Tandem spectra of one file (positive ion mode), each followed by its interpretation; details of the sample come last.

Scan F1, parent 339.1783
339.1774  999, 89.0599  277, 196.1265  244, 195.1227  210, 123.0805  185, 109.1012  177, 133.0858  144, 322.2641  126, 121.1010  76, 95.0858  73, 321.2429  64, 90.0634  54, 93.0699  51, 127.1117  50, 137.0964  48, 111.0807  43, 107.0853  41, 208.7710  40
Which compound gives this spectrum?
C16H28NaO6+; most likely C16H28O6 as [M+Na]+. No structure assigned. Another ion of the same compound would help confirm this. It comes off at 10.0 min.
Fragment ions: 339.1774: precursor; 195.1227: C8H19O5+ (loss of C8H9NaO); 137.0964: C9H13O+; 133.0858: C6H13O3+; 127.1117: C8H15O+; 123.0805: C8H11O+; 121.1010: C9H13+; 111.0807: C7H11O+; 109.1012: C8H13+; 107.0853: C8H11+; 95.0858: C7H11+; 93.0699: C7H9+; 89.0599: C4H9O2+

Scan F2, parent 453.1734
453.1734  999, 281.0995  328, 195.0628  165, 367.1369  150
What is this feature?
Tentatively CC1CC(=O)OC(C)CC(=O)OC(C)CC(=O)OC(C)CC(=O)OC(C)CC(=O)O1 (C20H30O10, [M+Na]+). Likely class: Carboxylic acids and derivatives. It comes off at 9.6 min.
Chance of each structure for C20H30O10 [M+Na]+: CC1CC(=O)OC(C)CC(=O)OC(C)CC(=O)OC(C)CC(=O)OC(C)CC(=O)O1 (0.51); CCC1OC(=O)C(CC)OC(=O)C(CC)OC(=O)C(CC)OC(=O)C(CC)OC1=O (0.04); not listed (0.45)
Fragment ions: 453.1734: precursor; 367.1369: C16H24NaO8+ (loss of C4H6O2); 281.0995: C12H18NaO6+ (loss of C8H12O4); 195.0628: C8H12NaO4+

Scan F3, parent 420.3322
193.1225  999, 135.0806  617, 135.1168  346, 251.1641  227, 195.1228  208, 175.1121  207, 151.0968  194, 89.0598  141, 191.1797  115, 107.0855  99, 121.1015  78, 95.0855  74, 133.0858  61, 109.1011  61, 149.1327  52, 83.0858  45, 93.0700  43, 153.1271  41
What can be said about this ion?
Tentative composition C22H46NO6+. It comes off at 9.7 min.
Fragment ions: 195.1228: C8H19O5+; 193.1225: C12H17O2+; 191.1797: C14H23+; 175.1121: C12H15O+; 153.1271: C10H17O+; 151.0968: C6H15O4+; 149.1327: C11H17+; 135.1168: C10H15+; 135.0806: C9H11O+; 121.1015: C9H13+; 109.1011: C8H13+; 107.0855: C8H11+; 95.0855: C7H11+; 93.0700: C7H9+; 83.0858: C6H11+

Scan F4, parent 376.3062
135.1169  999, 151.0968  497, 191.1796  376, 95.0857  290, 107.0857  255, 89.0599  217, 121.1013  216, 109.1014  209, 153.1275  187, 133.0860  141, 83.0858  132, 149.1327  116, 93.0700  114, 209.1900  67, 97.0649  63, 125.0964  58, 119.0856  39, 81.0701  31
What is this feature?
C20H42NO5+; most likely C20H38O5 as [M+NH4]+. No structure assigned. It comes off at 9.7 min.
Fragment ions: 191.1796: C14H23+ (loss of C6H19NO5); 153.1275: C10H17O+; 151.0968: C6H15O4+; 149.1327: C11H17+; 135.1169: C10H15+; 125.0964: C8H13O+; 121.1013: C9H13+; 109.1014: C8H13+; 107.0857: C8H11+; 97.0649: C6H9O+; 95.0857: C7H11+; 93.0700: C7H9+; 83.0858: C6H11+

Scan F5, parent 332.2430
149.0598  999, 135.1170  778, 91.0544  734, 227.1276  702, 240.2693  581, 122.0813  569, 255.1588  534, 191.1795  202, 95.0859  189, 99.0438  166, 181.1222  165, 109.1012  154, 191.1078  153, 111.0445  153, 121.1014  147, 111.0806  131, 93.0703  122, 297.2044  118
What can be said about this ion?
Tentative composition C17H34NO5+. The call may need more than this one scan. It comes off at 9.8 min.
Fragment ions: 255.1588: C14H23O4+ (loss of C3H11NO); 191.1795: C14H23+ (loss of C3H11NO5); 181.1222: C11H17O2+ (loss of C6H17NO3); 149.0598: C9H9O2+ (loss of C8H25NO3); 135.1170: C10H15+ (loss of C7H19NO5); 122.0813: C4H12NO3+; 121.1014: C9H13+; 111.0806: C7H11O+; 111.0445: C6H7O2+; 109.1012: C8H13+; 99.0438: C5H7O2+; 95.0859: C7H11+; 93.0703: C7H9+; 91.0544: C7H7+

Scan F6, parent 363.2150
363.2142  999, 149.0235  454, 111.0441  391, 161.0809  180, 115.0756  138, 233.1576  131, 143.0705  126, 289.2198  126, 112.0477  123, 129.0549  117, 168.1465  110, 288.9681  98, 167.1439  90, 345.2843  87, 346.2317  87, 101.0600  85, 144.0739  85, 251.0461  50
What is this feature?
Tentative composition C19H32NaO5+. Another ion of the same compound would help confirm this. It comes off at 10.0 min.
Fragment ions: 363.2142: precursor; 167.1439: C11H19O+ (loss of C8H13NaO4); 161.0809: C7H13O4+; 149.0235: C8H5O3+; 143.0705: C7H11O3+; 129.0549: C6H9O3+; 115.0756: C6H11O2+; 111.0441: C6H7O2+; 101.0600: C5H9O2+

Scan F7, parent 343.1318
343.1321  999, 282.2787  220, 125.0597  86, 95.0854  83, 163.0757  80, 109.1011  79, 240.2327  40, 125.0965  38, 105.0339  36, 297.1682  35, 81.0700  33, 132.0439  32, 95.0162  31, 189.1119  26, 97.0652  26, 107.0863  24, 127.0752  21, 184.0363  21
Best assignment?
Low-mass fragments fit 125.0965 C8H13O+, 125.0597 C7H9O2+, 109.1011 C8H13+, 107.0863 C8H11+, 97.0652 C6H9O+, 95.0854 C7H11+, 81.0700 C6H9+. Formula: undetermined. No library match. It comes off at 9.9 min.

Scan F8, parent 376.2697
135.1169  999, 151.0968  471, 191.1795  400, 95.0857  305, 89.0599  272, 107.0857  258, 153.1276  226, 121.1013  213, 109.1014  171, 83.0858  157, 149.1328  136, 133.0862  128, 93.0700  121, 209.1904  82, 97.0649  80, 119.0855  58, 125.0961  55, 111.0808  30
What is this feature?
C19H38NO6+; most likely C19H34O6 as [M+NH4]+. No structure assigned. It comes off at 9.7 min.
Fragment ions: 209.1904: C14H25O+ (loss of C5H13NO5); 191.1795: C14H23+ (loss of C5H15NO6); 153.1276: C10H17O+; 151.0968: C6H15O4+; 149.1328: C11H17+; 135.1169: C10H15+; 133.0862: C6H13O3+; 125.0961: C8H13O+; 121.1013: C9H13+; 119.0855: C9H11+; 109.1014: C8H13+; 107.0857: C8H11+; 97.0649: C6H9O+; 95.0857: C7H11+; 93.0700: C7H9+; 89.0599: C4H9O2+; 83.0858: C6H11+

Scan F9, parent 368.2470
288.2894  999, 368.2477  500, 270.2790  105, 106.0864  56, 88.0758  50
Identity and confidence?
C17H38NO5S+; most likely C17H37NO5S as [M+H]+. No structure assigned. Likely class: Organic sulfuric acids and derivatives. It comes off at 9.6 min.
Fragment ions: 368.2477: precursor; 288.2894: C17H38NO2+ (loss of SO3); 270.2790: C17H36NO+ (loss of H2O4S); 106.0864: C4H12NO2+; 88.0758: C4H10NO+

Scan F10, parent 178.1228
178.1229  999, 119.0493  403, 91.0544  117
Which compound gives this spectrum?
The ion is C11H16NO+. It comes off at 9.7 min.
Fragment ions: 178.1229: precursor; 119.0493: C8H7O+ (loss of C3H9N); 91.0544: C7H7+ (loss of C4H9NO)

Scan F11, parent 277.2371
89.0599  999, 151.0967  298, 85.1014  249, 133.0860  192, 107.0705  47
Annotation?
Likely 2-[2-(2-nonoxyethoxy)ethoxy]ethanol, CCCCCCCCCOCCOCCOCCO (C15H32O4, [M+H]+). Likely class: Organooxygen compounds. It comes off at 10.0 min.
Chance of each structure for C15H32O4 [M+H]+: 2-[2-(2-nonoxyethoxy)ethoxy]ethanol, CCCCCCCCCOCCOCCOCCO (0.74); 2-[2-[2-(2-methyloctoxy)ethoxy]ethoxy]ethanol, CCCCCCC(C)COCCOCCOCCO (0.03); not listed (0.23)
Fragment ions: 151.0967: C6H15O4+ (piece *OCCOCCOCCO); 107.0705: C4H11O3+ (piece *OCCOCCO); 85.1014: C6H13+ (piece *CCCCCC)

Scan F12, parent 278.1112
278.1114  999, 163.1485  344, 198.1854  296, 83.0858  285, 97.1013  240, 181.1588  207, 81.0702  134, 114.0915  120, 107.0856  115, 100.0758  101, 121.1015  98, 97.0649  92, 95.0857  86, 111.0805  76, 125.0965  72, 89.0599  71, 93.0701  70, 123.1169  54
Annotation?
C12H25BrNO+; most likely C12H24BrNO as [M+H]+. No structure assigned. It comes off at 10.0 min.
Chance of each structure for C12H24BrNO [M+H]+: 12-bromododecanamide, NC(=O)CCCCCCCCCCCBr (0.37); not listed (0.63)
Fragment ions: 278.1114: precursor; 198.1854: C12H24NO+ (loss of HBr); 125.0965: C8H13O+ (loss of C4H12BrN); 123.1169: C9H15+ (loss of C3H10BrNO); 121.1015: C9H13+ (loss of C3H12BrNO); 114.0915: C6H12NO+ (loss of C6H13Br); 111.0805: C7H11O+ (loss of C5H14BrN); 107.0856: C8H11+ (loss of C4H14BrNO); 100.0758: C5H10NO+ (loss of C7H15Br); 97.1013: C7H13+ (loss of C5H12BrNO); 97.0649: C6H9O+ (loss of C6H16BrN); 95.0857: C7H11+ (loss of C5H14BrNO); 93.0701: C7H9+ (loss of C5H16BrNO); 83.0858: C6H11+ (loss of C6H14BrNO); 81.0702: C6H9+ (loss of C6H16BrNO)

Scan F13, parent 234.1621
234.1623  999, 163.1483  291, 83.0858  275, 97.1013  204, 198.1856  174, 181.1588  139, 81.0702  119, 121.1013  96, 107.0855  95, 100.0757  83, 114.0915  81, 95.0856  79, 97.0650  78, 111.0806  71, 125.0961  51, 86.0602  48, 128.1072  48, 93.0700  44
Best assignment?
Tentative composition C12H25ClNO+. It comes off at 9.8 min.
Fragment ions: 234.1623: precursor; 198.1856: C12H24NO+ (loss of HCl); 128.1072: C7H14NO+ (loss of C5H11Cl); 125.0961: C8H13O+ (loss of C4H12ClN); 121.1013: C9H13+ (loss of C3H12ClNO); 114.0915: C6H12NO+ (loss of C6H13Cl); 111.0806: C7H11O+ (loss of C5H14ClN); 107.0855: C8H11+ (loss of C4H14ClNO); 100.0757: C5H10NO+ (loss of C7H15Cl); 97.1013: C7H13+ (loss of C5H12ClNO); 97.0650: C6H9O+ (loss of C6H16ClN); 95.0856: C7H11+ (loss of C5H14ClNO); 93.0700: C7H9+ (loss of C5H16ClNO); 86.0602: C4H8NO+ (loss of C8H17Cl); 83.0858: C6H11+ (loss of C6H14ClNO); 81.0702: C6H9+ (loss of C6H16ClNO)

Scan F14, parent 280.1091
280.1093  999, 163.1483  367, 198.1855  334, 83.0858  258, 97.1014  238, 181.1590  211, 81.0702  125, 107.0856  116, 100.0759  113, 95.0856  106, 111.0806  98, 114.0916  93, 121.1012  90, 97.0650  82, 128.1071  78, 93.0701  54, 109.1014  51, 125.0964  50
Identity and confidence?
Tentative composition C12H25BrNO+. The selected precursor is its M+2 isotope peak. It comes off at 10.0 min.

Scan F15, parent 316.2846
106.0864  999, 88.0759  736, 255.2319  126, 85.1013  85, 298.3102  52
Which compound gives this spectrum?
Likely N,N-bis(2-hydroxyethyl)tetradecanamide, CCCCCCCCCCCCCC(=O)N(CCO)CCO or a close isomer (C18H37NO3, [M+H]+). Likely class: Fatty Acyls. It comes off at 9.8 min.
Chance of each structure for C18H37NO3 [M+H]+: N,N-bis(2-hydroxyethyl)tetradecanamide, CCCCCCCCCCCCCC(=O)N(CCO)CCO (0.73); not listed (0.27)
Fragment ions: 255.2319: C16H31O2+ (loss of C2H7NO); 106.0864: C4H12NO2+; 88.0759: C4H10NO+; 85.1013: C6H13+

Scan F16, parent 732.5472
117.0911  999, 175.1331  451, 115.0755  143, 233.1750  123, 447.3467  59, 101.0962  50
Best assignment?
Likely PPG (12), CC(O)COC(C)COC(C)COC(C)COC(C)COC(C)COC(C)COC(C)COC(C)COC(C)COC(C)COC(C)CO (C36H74O13, [M+NH4]+). Likely class: Organooxygen compounds. It comes off at 9.8 min.
Chance of each structure for C36H74O13 [M+NH4]+: PPG (12), CC(O)COC(C)COC(C)COC(C)COC(C)COC(C)COC(C)COC(C)COC(C)COC(C)COC(C)COC(C)CO (0.89); not listed (0.11)
Fragment ions: 233.1750: C12H25O4+; 175.1331: C9H19O3+; 117.0911: C6H13O2+; 115.0755: C6H11O2+; 101.0962: C6H13O+

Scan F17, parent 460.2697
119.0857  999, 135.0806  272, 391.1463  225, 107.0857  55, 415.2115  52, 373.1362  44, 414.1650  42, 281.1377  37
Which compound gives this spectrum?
Ranked ion formulas (unconfirmed): C26H38NO6+ 0.62. Under C26H38NO6+: fragment formulas: 415.2115 C24H31O6+, 135.0806 C9H11O+, 119.0857 C9H11+, 107.0857 C8H11+. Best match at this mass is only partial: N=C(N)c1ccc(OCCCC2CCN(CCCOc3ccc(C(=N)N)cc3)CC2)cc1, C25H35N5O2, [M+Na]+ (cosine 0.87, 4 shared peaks). It comes off at 9.9 min.

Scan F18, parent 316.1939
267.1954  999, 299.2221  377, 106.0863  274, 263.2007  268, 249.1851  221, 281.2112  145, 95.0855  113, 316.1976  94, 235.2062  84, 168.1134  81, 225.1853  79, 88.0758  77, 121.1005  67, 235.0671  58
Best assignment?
C16H30NO3S+; most likely C16H29NO3S as [M+H]+. No structure assigned. This scan alone may not settle the call. It comes off at 10.0 min.
Fragment ions: 316.1976: precursor; 267.1954: C16H27O3+ (loss of H3NS); 249.1851: C16H25O2+ (loss of H5NOS); 235.2062: C16H27O+ (loss of H3NO2S); 225.1853: C14H25O2+ (loss of C2H5NOS); 121.1005: C9H13+ (loss of C7H17NO3S); 106.0863: C4H12NO2+; 95.0855: C7H11+; 88.0758: C4H10NO+

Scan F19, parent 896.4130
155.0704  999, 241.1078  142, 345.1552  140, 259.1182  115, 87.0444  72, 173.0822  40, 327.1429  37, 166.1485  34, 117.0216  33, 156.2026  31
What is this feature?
Likely CC(O)CC(=O)OC(C)CC(=O)OC(C)CC(=O)OC(C)CC(=O)OC(C)CC(=O)OC(C)CC(=O)OC(C)CC(=O)OC(C)CC(=O)OC(C)CC(=O)OC(C)CC(=O)O (C40H62O21, [M+NH4]+). Likely class: Carboxylic acids and derivatives. It comes off at 9.8 min.
Chance of each structure for C40H62O21 [M+NH4]+: CC(O)CC(=O)OC(C)CC(=O)OC(C)CC(=O)OC(C)CC(=O)OC(C)CC(=O)OC(C)CC(=O)OC(C)CC(=O)OC(C)CC(=O)OC(C)CC(=O)OC(C)CC(=O)O (0.71); not listed (0.29)
Fragment ions: 345.1552: C16H25O8+; 259.1182: C12H19O6+; 241.1078: C12H17O5+; 155.0704: C8H11O3+; 87.0444: C4H7O2+

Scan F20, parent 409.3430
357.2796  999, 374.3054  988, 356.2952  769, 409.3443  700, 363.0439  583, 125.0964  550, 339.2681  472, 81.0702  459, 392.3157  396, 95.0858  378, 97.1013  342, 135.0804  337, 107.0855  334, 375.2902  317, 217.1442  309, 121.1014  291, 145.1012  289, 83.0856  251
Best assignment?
Tentative composition C24H45N2O3+. It comes off at 9.9 min.
Fragment ions: 409.3443: precursor; 392.3157: C24H42NO3+ (loss of NH3); 374.3054: C24H40NO2+ (loss of H2O + NH3); 356.2952: C24H38NO+ (loss of 2 H2O + NH3); 145.1012: C11H13+; 135.0804: C9H11O+; 125.0964: C8H13O+; 121.1014: C9H13+; 107.0855: C8H11+; 97.1013: C7H13+; 95.0858: C7H11+; 83.0856: C6H11+; 81.0702: C6H9+

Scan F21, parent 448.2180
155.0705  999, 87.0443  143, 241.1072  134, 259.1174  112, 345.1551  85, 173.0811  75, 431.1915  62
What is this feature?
Tentatively CC1CC(=O)OC(C)CC(=O)OC(C)CC(=O)OC(C)CC(=O)OC(C)CC(=O)O1 (C20H30O10, [M+NH4]+). It comes off at 9.6 min.
Chance of each structure for C20H30O10 [M+NH4]+: CC1CC(=O)OC(C)CC(=O)OC(C)CC(=O)OC(C)CC(=O)OC(C)CC(=O)O1 (0.66); CCC1OC(=O)C(CC)OC(=O)C(CC)OC(=O)C(CC)OC(=O)C(CC)OC1=O (0.03); not listed (0.31)
Fragment ions: 431.1915: C20H31O10+ (loss of NH3); 345.1551: C16H25O8+ (loss of C4H9NO2); 259.1174: C12H19O6+ (loss of C8H15NO4); 241.1072: C12H17O5+; 173.0811: C8H13O4+; 155.0705: C8H11O3+; 87.0443: C4H7O2+

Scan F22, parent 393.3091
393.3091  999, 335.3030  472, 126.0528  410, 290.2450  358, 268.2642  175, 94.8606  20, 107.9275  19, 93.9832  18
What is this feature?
Likely Myristamidopropyl betaine, CCCCCCCCCCCCCC(=O)NCCC[N+](C)(C)CC(=O)[O-] or a close isomer (C21H42N2O3, [M+Na]+). Likely class: Carboxylic acids and derivatives. It comes off at 9.6 min.
Chance of each structure for C21H42N2O3 [M+Na]+: Myristamidopropyl betaine, CCCCCCCCCCCCCC(=O)NCCC[N+](C)(C)CC(=O)[O-] (0.74); not listed (0.26)
Fragment ions: 393.3091: precursor; 335.3030: C19H40N2NaO+ (loss of C2H2O2); 290.2450: C17H33NNaO+ (loss of C4H9NO2); 268.2642: C17H34NO+ (loss of C4H8NNaO2); 126.0528: C4H9NNaO2+

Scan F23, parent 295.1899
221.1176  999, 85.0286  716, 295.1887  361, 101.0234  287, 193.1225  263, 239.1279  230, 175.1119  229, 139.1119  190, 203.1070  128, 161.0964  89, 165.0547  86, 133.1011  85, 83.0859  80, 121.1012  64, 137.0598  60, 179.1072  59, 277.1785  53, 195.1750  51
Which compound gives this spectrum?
C17H27O4+; most likely C17H26O4 as [M+H]+. No structure assigned. It comes off at 9.6 min.
Fragment ions: 295.1887: precursor; 239.1279: C13H19O4+ (loss of C4H8); 221.1176: C13H17O3+ (loss of C4H10O); 195.1750: C13H23O+ (loss of C4H4O3); 193.1225: C12H17O2+ (loss of C5H10O2); 179.1072: C11H15O2+ (loss of C6H12O2); 175.1119: C12H15O+ (loss of C5H12O3); 165.0547: C9H9O3+ (loss of C8H18O); 161.0964: C11H13O+ (loss of C6H14O3); 139.1119: C9H15O+ (loss of C8H12O3); 137.0598: C8H9O2+ (loss of C9H18O2); 133.1011: C10H13+ (loss of C7H14O4); 121.1012: C9H13+ (loss of C8H14O4); 101.0234: C4H5O3+ (loss of C13H22O); 85.0286: C4H5O2+; 83.0859: C6H11+

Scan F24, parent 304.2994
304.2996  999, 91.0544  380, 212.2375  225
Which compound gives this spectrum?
[M]+ of C21H38N: Benzododecinium, CCCCCCCCCCCC[N+](C)(C)Cc1ccccc1, or an isomer much like it. Likely class: Benzene and substituted derivatives. It comes off at 9.9 min.
Chance of each structure for C21H38N [M]+: Benzododecinium, CCCCCCCCCCCC[N+](C)(C)Cc1ccccc1 (0.97); not listed (0.03)
Fragment ions: 304.2996: precursor; 212.2375: C14H30N+ (loss of C7H8); 91.0544: C7H7+

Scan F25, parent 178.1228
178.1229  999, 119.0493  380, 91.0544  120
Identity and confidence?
The ion is C11H16NO+. It comes off at 9.9 min.
Chance of each structure for C11H16NO [M]+: trimethyl(phenacyl)azanium, C[N+](C)(C)CC(=O)c1ccccc1 (0.28); (2-formylphenyl)methyl-trimethylazanium, C[N+](C)(C)Cc1ccccc1C=O (0.18); [(E)-2-(4-hydroxyphenyl)ethenyl]-trimethylazanium, C[N+](C)(C)C=Cc1ccc(O)cc1 (0.13); trimethyl-(4-methylbenzoyl)azanium, Cc1ccc(C(=O)[N+](C)(C)C)cc1 (0.05); not listed (0.36)
Fragment ions: 178.1229: precursor; 119.0493: C8H7O+ (loss of C3H9N); 91.0544: C7H7+ (loss of C4H9NO)

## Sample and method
Mass spectrometer: Q-Exactive
Sample metadata: run type: blank; method: Q-Exactive LC-MS/MS
Study: DOM Scripps Pier - 02162016
